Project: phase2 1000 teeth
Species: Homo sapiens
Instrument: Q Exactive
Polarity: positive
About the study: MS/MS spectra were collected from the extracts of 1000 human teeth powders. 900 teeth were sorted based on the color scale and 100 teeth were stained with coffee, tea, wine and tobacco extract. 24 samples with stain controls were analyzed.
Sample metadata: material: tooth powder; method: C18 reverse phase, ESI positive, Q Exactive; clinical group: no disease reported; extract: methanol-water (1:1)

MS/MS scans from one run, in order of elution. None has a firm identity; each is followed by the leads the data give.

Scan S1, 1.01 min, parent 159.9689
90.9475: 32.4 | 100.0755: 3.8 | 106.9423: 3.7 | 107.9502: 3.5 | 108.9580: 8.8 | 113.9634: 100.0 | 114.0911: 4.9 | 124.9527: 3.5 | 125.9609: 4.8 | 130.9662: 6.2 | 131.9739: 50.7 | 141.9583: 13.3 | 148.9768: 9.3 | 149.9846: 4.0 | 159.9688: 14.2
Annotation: Reads as inorganic or metal-containing ion.

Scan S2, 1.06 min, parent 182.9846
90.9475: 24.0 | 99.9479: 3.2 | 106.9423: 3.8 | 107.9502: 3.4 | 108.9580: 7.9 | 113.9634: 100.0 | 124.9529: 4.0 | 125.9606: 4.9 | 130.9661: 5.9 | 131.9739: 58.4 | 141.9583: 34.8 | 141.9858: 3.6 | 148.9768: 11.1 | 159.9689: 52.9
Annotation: Likely iron adduct ion: FeC5H7N2O2+.

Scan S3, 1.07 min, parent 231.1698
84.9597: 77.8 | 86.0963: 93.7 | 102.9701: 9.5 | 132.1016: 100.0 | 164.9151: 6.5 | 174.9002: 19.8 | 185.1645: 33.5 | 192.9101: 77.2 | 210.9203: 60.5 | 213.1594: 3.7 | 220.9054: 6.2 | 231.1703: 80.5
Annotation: Ion formula C11H23N2O3+; adduct and structure open. A better scan would help confirm this.

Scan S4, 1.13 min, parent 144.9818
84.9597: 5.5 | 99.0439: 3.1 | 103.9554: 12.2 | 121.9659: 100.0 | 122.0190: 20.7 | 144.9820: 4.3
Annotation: Reads as inorganic or metal-containing ion.

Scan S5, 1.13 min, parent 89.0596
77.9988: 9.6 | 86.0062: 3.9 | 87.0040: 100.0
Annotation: Tentative composition C4H9O2+. A better scan would help confirm this. Much of the strong signal is not assigned to this ion.

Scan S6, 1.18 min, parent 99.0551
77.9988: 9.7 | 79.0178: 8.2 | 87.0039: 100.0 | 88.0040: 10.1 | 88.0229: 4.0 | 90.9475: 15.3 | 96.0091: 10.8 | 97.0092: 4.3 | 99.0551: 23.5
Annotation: Ion formula C4H7N2O+; adduct and structure open. A better scan would help confirm this. Much of the strong signal is not assigned to this ion.

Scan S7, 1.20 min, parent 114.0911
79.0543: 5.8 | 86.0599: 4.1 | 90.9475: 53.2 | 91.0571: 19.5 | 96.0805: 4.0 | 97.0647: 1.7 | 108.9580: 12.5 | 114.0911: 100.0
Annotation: Ion formula C6H12NO+; adduct and structure open.

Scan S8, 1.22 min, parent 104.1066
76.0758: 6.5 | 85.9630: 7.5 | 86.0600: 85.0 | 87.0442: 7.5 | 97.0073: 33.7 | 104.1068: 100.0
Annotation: Tentative composition C5H14NO+.

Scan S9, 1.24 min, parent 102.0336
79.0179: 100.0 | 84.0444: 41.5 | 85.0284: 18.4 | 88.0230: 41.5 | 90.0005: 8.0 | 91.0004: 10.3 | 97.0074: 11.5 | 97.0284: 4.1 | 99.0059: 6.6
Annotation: Unknown.

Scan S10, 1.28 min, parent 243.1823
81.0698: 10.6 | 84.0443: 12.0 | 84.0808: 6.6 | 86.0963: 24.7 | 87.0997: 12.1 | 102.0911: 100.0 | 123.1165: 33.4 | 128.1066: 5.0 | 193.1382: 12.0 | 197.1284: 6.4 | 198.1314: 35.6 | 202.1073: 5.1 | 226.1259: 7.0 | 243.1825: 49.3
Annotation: Unknown.

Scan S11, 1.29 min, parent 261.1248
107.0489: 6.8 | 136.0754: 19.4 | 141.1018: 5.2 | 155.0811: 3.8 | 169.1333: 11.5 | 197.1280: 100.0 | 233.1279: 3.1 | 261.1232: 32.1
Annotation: Ion C14H17N2O3+, likely [M+H]+ of C14H16N2O3; structure open.

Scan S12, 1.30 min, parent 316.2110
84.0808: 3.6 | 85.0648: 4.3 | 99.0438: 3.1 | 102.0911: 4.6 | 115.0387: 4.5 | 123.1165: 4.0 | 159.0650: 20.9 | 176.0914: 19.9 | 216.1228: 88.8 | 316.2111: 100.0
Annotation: [M+H]+ of C16H29NO5; best candidate, uncertain: COC(=O)CCC(=O)OCCN1C(C)(C)CC(O)CC1(C)C.
Chance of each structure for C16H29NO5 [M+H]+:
COC(=O)CCC(=O)OCCN1C(C)(C)CC(O)CC1(C)C, p=0.66
C=C(CC(=O)OC)OOCCN1C(C)(C)CC(O)CC1(C)C, p=0.06
COC(=O)CCC(=O)OCCN1C(C)(C)CCC(O)C1(C)C, p=0.03
none of these, p=0.25
Peaks:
84.0808 C5H10N+
85.0648 C5H9O+
102.0911 C5H12NO+
115.0387 C5H7O3+
123.1165 C9H15+
159.0650 C7H11O4+
176.0914 C7H14NO4+
216.1228 C10H18NO4+
316.2111 precursor

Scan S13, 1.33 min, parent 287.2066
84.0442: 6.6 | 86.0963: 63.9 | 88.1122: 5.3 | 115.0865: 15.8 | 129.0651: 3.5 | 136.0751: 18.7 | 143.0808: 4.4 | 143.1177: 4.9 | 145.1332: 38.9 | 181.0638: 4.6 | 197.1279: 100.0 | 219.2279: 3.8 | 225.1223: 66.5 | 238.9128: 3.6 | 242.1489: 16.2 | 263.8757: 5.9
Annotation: Precursor loses C2H7N to 242.1489. Tentative formulas, best first: C13H27N4O3+ 0.57. Top candidate: [M+H]+ of C13H26N4O3. If C13H27N4O3+: peaks explained: 242.1489 C11H20N3O3+, 197.1279 C10H17N2O2+, 145.1332 C7H17N2O+, 143.1177 C7H15N2O+, 143.0808 C6H11N2O2+, 136.0751 C8H10NO+, 115.0865 C5H11N2O+, 88.1122 C5H14N+, 86.0963 C5H12N+, 84.0442 C4H6NO+.

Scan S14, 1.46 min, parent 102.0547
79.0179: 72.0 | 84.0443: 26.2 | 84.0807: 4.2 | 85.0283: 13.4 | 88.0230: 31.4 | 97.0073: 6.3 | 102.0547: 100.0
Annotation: Ion C4H8NO2+, likely [M+H]+ of C4H7NO2; structure open.

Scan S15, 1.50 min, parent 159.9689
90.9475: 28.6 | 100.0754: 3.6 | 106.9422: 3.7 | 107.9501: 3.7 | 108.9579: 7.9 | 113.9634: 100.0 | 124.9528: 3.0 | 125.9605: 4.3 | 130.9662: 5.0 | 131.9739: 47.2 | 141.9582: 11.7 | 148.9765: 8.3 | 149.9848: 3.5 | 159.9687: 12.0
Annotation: Reads as inorganic or metal-containing ion.

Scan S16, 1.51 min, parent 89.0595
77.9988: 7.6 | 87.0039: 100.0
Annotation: Tentative composition C4H9O2+. A better scan would help confirm this. Much of the strong signal is not assigned to this ion.

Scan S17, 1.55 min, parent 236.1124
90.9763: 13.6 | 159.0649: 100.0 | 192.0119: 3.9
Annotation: Likely triacetin, CC(=O)OCC(COC(C)=O)OC(C)=O or a close isomer (C9H14O6, [M+NH4]+).
Chance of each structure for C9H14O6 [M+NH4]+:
triacetin, CC(=O)OCC(COC(C)=O)OC(C)=O, p=0.44
none of these, p=0.56
Peaks:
159.0649 C7H11O4+ (loss of C2H7NO2)

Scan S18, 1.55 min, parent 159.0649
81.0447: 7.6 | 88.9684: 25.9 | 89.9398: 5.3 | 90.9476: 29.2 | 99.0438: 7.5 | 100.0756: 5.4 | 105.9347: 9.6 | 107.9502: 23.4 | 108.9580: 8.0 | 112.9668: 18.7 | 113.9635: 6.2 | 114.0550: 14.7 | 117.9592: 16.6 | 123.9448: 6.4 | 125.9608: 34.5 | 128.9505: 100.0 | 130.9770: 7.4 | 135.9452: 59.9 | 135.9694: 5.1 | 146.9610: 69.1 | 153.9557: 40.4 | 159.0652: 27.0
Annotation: Ion formula C7H11O4+; adduct and structure open. Possibly formed in the source. Much of the strong signal is not assigned to this ion.

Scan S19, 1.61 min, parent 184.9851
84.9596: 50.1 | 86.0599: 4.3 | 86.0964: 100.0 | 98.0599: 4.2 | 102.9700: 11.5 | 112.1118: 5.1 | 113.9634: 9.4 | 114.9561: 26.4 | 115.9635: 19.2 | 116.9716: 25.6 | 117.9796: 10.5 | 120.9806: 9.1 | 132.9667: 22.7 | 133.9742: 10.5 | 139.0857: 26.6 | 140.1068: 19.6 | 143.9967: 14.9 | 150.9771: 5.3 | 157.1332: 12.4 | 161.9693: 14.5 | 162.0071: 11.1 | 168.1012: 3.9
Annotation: Reads as inorganic or metal-containing ion. A better scan would help confirm this.

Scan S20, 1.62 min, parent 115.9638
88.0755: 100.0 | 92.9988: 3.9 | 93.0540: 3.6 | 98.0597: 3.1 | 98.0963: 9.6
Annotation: Not annotated.

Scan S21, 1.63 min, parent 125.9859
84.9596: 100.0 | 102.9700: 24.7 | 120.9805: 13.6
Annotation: Likely calcium adduct ion: CaC3H4NO2+.

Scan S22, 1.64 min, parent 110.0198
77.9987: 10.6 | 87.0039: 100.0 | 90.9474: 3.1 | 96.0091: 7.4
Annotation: Likely magnesium adduct ion: MgC2H4N3O+. A better scan would help confirm this.
